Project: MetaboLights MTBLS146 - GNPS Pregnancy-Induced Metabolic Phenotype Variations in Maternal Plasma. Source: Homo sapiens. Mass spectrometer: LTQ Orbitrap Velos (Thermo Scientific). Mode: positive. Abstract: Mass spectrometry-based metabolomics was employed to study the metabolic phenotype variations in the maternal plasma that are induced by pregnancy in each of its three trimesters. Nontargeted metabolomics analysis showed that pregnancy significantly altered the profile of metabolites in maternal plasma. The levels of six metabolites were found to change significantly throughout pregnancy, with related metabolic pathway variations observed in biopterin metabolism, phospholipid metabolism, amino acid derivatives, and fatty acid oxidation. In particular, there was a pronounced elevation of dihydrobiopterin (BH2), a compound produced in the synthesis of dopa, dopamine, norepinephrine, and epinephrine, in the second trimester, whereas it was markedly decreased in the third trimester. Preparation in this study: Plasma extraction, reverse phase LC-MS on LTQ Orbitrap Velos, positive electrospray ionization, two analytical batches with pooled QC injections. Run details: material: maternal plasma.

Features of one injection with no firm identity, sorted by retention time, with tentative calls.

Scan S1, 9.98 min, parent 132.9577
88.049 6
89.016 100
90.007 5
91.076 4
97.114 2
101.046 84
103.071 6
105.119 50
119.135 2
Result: Likely inorganic or metal-containing ion. A better scan would help confirm this.

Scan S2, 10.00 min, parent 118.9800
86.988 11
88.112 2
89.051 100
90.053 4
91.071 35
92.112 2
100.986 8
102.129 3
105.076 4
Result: Likely inorganic or metal-containing ion. A better scan would help confirm this.

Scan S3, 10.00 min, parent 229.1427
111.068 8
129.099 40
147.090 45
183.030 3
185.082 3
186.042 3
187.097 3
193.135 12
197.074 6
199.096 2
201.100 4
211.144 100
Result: Tentative composition C12H21O4+. A better scan would help confirm this. Some main peaks are unassigned, so the spectrum may be mixed.

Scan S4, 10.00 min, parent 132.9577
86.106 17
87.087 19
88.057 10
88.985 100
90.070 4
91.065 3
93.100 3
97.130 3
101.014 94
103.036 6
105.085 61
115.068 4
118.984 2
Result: Likely inorganic or metal-containing ion. A better scan would help confirm this.

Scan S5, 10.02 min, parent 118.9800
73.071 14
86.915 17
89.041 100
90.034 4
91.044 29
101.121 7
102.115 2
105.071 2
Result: Likely inorganic or metal-containing ion. A better scan would help confirm this.

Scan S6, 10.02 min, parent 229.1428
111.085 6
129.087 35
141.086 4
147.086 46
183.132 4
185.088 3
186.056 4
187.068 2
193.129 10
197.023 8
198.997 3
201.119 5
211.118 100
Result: Tentative composition C12H21O4+. A better scan would help confirm this. Some main peaks are unassigned, so the spectrum may be mixed.

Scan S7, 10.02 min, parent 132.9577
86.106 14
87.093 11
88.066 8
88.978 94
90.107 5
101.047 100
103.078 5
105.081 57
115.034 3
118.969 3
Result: Likely inorganic or metal-containing ion. A better scan would help confirm this.

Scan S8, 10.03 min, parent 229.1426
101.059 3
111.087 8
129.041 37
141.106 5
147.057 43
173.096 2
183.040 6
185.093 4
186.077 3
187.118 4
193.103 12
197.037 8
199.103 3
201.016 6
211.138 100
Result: Tentative composition C12H21O4+. A better scan would help confirm this. Some main peaks are unassigned, so the spectrum may be mixed.
